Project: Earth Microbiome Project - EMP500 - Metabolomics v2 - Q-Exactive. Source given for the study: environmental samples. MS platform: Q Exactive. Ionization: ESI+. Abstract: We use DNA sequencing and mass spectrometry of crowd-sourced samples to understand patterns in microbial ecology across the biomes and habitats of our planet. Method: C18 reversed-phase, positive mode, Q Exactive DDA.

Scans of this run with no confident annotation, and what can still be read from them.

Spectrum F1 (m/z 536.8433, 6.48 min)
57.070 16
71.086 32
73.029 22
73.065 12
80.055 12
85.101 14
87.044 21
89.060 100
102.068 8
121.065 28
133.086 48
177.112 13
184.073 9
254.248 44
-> By mass alone: 133.086 C6H13O3+, 121.065 C8H9O+, 89.060 C4H9O2+, 87.044 C4H7O2+, 85.101 C6H13+, 73.065 C4H9O+, 73.029 C3H5O2+, 71.086 C5H11+. Formula: undetermined. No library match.

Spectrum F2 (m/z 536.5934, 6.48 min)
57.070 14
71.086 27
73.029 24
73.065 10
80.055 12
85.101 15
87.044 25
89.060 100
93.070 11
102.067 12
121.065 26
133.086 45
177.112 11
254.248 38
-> By mass alone: 133.086 C6H13O3+, 121.065 C8H9O+, 93.070 C7H9+, 89.060 C4H9O2+, 87.044 C4H7O2+, 85.101 C6H13+, 73.065 C4H9O+, 73.029 C3H5O2+, 71.086 C5H11+, 57.070 C4H9+. Formula: undetermined. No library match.

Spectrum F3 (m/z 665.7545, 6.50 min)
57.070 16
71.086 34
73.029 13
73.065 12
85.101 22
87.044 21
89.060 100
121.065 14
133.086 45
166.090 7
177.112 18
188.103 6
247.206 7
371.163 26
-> By mass alone: 133.086 C6H13O3+, 121.065 C8H9O+, 89.060 C4H9O2+, 87.044 C4H7O2+, 85.101 C6H13+, 73.065 C4H9O+, 73.029 C3H5O2+, 71.086 C5H11+, 57.070 C4H9+. Formula: undetermined. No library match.

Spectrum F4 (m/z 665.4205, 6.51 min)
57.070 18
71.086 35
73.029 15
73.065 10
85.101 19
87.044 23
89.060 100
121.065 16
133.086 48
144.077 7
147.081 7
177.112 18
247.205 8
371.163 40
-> By mass alone: 144.077 C5H10N3O2+, 133.086 C6H13O3+, 121.065 C8H9O+, 89.060 C4H9O2+, 87.044 C4H7O2+, 85.101 C6H13+, 73.065 C4H9O+, 73.029 C3H5O2+, 71.086 C5H11+, 57.070 C4H9+. Formula: undetermined. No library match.

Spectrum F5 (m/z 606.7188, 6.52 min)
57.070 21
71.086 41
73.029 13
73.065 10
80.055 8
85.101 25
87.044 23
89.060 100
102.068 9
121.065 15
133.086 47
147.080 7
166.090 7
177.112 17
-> By mass alone: 133.086 C6H13O3+, 121.065 C8H9O+, 89.060 C4H9O2+, 87.044 C4H7O2+, 85.101 C6H13+, 73.065 C4H9O+, 73.029 C3H5O2+, 71.086 C5H11+, 57.070 C4H9+. Formula: undetermined. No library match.

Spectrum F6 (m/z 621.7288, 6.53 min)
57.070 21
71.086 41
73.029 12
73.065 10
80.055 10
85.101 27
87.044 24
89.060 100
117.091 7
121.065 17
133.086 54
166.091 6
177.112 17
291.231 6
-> By mass alone: 133.086 C6H13O3+, 121.065 C8H9O+, 117.091 C6H13O2+, 89.060 C4H9O2+, 87.044 C4H7O2+, 85.101 C6H13+, 73.065 C4H9O+, 73.029 C3H5O2+, 71.086 C5H11+, 57.070 C4H9+. Formula: undetermined. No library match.

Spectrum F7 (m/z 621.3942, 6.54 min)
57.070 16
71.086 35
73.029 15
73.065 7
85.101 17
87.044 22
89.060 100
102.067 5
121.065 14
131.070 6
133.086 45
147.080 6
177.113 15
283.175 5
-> By mass alone: 133.086 C6H13O3+, 131.070 C6H11O3+, 121.065 C8H9O+, 89.060 C4H9O2+, 87.044 C4H7O2+, 85.101 C6H13+, 73.065 C4H9O+, 73.029 C3H5O2+, 71.086 C5H11+, 57.070 C4H9+. Formula: undetermined. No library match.

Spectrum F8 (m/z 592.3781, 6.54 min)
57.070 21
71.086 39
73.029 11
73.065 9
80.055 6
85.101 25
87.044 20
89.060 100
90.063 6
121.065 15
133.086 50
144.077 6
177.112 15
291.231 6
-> By mass alone: 144.077 C5H10N3O2+, 133.086 C6H13O3+, 121.065 C8H9O+, 89.060 C4H9O2+, 87.044 C4H7O2+, 85.101 C6H13+, 73.065 C4H9O+, 73.029 C3H5O2+, 71.086 C5H11+, 57.070 C4H9+. Formula: undetermined. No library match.

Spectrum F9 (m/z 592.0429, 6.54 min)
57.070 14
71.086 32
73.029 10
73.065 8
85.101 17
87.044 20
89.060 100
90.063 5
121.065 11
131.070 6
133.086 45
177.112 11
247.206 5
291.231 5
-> By mass alone: 133.086 C6H13O3+, 131.070 C6H11O3+, 121.065 C8H9O+, 89.060 C4H9O2+, 87.044 C4H7O2+, 85.101 C6H13+, 73.065 C4H9O+, 73.029 C3H5O2+, 71.086 C5H11+, 57.070 C4H9+. Formula candidates: C20H18NO20+ (79% of fragment height). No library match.

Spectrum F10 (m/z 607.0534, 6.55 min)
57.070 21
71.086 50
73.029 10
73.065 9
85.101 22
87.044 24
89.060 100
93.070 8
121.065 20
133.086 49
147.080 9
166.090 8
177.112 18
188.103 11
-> By mass alone: 133.086 C6H13O3+, 121.065 C8H9O+, 93.070 C7H9+, 89.060 C4H9O2+, 87.044 C4H7O2+, 85.101 C6H13+, 73.065 C4H9O+, 73.029 C3H5O2+, 71.086 C5H11+. Formula: undetermined. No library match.

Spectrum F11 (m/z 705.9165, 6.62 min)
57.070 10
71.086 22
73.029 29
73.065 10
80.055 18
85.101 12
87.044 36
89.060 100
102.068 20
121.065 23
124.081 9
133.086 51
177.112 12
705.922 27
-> By mass alone: 133.086 C6H13O3+, 121.065 C8H9O+, 89.060 C4H9O2+, 87.044 C4H7O2+, 85.101 C6H13+, 73.065 C4H9O+, 73.029 C3H5O2+, 71.086 C5H11+. Formula: undetermined. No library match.

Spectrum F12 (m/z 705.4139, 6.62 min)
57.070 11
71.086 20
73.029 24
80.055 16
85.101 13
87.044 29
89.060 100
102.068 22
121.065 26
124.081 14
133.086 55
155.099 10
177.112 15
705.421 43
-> By mass alone: 133.086 C6H13O3+, 121.065 C8H9O+, 89.060 C4H9O2+, 87.044 C4H7O2+, 85.101 C6H13+, 73.029 C3H5O2+, 71.086 C5H11+, 57.070 C4H9+. Formula: undetermined. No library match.

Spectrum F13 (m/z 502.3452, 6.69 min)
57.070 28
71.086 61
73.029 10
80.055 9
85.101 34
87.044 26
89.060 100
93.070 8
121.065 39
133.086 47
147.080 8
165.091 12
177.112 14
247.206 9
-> By mass alone: 133.086 C6H13O3+, 121.065 C8H9O+, 93.070 C7H9+, 89.060 C4H9O2+, 87.044 C4H7O2+, 85.101 C6H13+, 73.029 C3H5O2+, 71.086 C5H11+, 57.070 C4H9+. Formula: undetermined. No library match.

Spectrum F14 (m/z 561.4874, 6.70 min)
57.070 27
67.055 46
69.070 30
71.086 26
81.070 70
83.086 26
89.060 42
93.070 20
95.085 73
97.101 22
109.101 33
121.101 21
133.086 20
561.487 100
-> Ion formula probably C36H65O4+. (p = 0.56).
Peak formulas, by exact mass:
57.070 C4H9+
67.055 C5H7+
69.070 C5H9+
71.086 C5H11+
81.070 C6H9+
83.086 C6H11+
93.070 C7H9+
95.085 C7H11+
97.101 C7H13+
109.101 C8H13+
121.101 C9H13+
561.487 C36H65O4+ precursor

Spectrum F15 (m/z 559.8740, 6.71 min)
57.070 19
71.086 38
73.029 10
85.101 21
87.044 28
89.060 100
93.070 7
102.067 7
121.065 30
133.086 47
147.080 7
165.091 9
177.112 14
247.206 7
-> By mass alone: 165.091 C10H13O2+, 133.086 C6H13O3+, 121.065 C8H9O+, 93.070 C7H9+, 89.060 C4H9O2+, 87.044 C4H7O2+, 85.101 C6H13+, 73.029 C3H5O2+, 71.086 C5H11+, 57.070 C4H9+. Formula: undetermined. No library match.

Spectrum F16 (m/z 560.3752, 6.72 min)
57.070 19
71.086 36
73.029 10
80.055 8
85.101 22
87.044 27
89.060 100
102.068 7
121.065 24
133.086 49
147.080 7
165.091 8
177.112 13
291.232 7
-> By mass alone: 133.086 C6H13O3+, 121.065 C8H9O+, 89.060 C4H9O2+, 87.044 C4H7O2+, 85.101 C6H13+, 73.029 C3H5O2+, 71.086 C5H11+, 57.070 C4H9+. Formula: undetermined. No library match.

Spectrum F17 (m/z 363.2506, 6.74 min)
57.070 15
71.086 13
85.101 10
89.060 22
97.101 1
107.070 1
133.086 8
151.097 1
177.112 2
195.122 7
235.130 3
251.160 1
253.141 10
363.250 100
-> Likely formula C20H36O4 ([M+Na]+, ion C20H36NaO4+). Another ion of the same compound would help confirm this. (p = 0.86).
Peak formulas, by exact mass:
57.070 C4H9+
71.086 C5H11+
85.101 C6H13+
97.101 C7H13+
107.070 C4H11O3+
151.097 C6H15O4+
235.130 C12H20NaO3+ loss of C8H16O
253.141 C12H22NaO4+ loss of C8H14
363.250 C20H36NaO4+ precursor

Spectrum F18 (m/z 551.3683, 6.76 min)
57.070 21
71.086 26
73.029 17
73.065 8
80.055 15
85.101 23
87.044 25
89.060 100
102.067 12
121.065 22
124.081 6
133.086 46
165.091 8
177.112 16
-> By mass alone: 133.086 C6H13O3+, 121.065 C8H9O+, 89.060 C4H9O2+, 87.044 C4H7O2+, 85.101 C6H13+, 73.065 C4H9O+, 73.029 C3H5O2+, 71.086 C5H11+, 57.070 C4H9+. Formula candidates: C30H51N2O7+ (92% of fragment height). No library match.

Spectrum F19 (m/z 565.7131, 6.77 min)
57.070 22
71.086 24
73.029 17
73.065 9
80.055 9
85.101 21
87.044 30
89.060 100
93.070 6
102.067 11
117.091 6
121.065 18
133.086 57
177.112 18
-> By mass alone: 133.086 C6H13O3+, 121.065 C8H9O+, 117.091 C6H13O2+, 93.070 C7H9+, 89.060 C4H9O2+, 87.044 C4H7O2+, 85.101 C6H13+, 73.065 C4H9O+, 73.029 C3H5O2+, 71.086 C5H11+, 57.070 C4H9+. Formula: undetermined. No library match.

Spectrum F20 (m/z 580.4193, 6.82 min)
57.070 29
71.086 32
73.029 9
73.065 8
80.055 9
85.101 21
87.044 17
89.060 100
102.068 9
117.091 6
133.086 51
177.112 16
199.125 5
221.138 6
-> By mass alone: 133.086 C6H13O3+, 117.091 C6H13O2+, 89.060 C4H9O2+, 87.044 C4H7O2+, 85.101 C6H13+, 73.065 C4H9O+, 73.029 C3H5O2+, 71.086 C5H11+, 57.070 C4H9+. Formula candidates: C33H58NO7+ (85% of fragment height). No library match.

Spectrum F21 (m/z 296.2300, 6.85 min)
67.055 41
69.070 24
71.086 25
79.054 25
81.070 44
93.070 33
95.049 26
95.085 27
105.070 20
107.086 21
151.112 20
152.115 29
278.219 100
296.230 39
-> Ion formula C18H31O3+; adduct and structure open. Class: Fatty Acyls. What was isolated is the M+1 isotope of that ion. (p = 0.98)

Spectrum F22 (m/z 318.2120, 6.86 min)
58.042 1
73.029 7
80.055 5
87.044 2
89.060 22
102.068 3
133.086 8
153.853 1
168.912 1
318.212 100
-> Ion formula probably C18H30NaO3+. What was isolated is the M+1 isotope of that ion. (p = 0.65)

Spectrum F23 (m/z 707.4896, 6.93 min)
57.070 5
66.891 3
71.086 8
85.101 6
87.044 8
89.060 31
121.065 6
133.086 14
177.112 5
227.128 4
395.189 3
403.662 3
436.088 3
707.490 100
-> Likely formula C35H72O12 ([M+Na]+, ion C35H72NaO12+). Class: Organooxygen compounds. Another ion of the same compound would help confirm this. (p = 0.86).
Peak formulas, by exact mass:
57.070 C4H9+
71.086 C5H11+
85.101 C6H13+
87.044 C4H7O2+
89.060 C4H9O2+
121.065 C8H9O+
133.086 C6H13O3+
177.112 C8H17O4+
227.128 C12H19O4+
395.189 C15H32NaO10+
707.490 C35H72NaO12+ precursor

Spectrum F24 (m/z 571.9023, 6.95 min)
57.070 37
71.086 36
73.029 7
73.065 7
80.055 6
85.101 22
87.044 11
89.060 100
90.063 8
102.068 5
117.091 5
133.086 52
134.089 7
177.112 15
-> By mass alone: 133.086 C6H13O3+, 89.060 C4H9O2+, 87.044 C4H7O2+, 85.101 C6H13+, 73.065 C4H9O+, 73.029 C3H5O2+, 71.086 C5H11+, 57.070 C4H9+. Formula: undetermined. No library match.

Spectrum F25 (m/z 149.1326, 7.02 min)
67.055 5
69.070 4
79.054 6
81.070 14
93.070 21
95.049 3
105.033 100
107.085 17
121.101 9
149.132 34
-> Ion formula C11H17+; adduct and structure open. May be an in-source fragment.

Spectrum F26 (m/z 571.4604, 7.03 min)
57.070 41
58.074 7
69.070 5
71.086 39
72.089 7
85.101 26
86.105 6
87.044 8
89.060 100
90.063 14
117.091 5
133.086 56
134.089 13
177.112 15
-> Tentatively CCCCCCCCCCCCCOCCOCCOCCOCCOCCOCCOCCOCCO or a related isomer (C29H60O9, [M+NH4]+). Class: Organooxygen compounds. What was isolated is the M+1 isotope of that ion. (p = 0.52)

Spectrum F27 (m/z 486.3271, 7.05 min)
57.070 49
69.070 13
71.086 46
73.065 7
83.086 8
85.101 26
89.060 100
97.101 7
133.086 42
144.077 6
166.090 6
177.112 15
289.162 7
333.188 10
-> Ion formula probably C22H48NO10+. The call may need more than this one scan. (p = 0.52).
Peak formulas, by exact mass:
57.070 C4H9+
69.070 C5H9+
71.086 C5H11+
73.065 C4H9O+
83.086 C6H11+
85.101 C6H13+
89.060 C4H9O2+
97.101 C7H13+
133.086 C6H13O3+
177.112 C8H17O4+

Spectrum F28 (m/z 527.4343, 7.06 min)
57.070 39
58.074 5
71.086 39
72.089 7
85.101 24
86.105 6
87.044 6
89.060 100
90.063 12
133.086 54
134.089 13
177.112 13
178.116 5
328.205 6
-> Tentatively CCCCCCCCCCCCCOCCOCCOCCOCCOCCOCCOCCO or a related isomer (C27H56O8, [M+NH4]+). Class: Organooxygen compounds. What was isolated is the M+1 isotope of that ion. (p = 0.61)

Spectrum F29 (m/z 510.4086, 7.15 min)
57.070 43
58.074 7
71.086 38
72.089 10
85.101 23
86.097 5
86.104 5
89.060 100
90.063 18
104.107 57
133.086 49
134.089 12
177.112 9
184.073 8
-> Ion formula C27H57O8+; adduct and structure open. Class: Organooxygen compounds. What was isolated is the M+1 isotope of that ion. (p = 0.91)
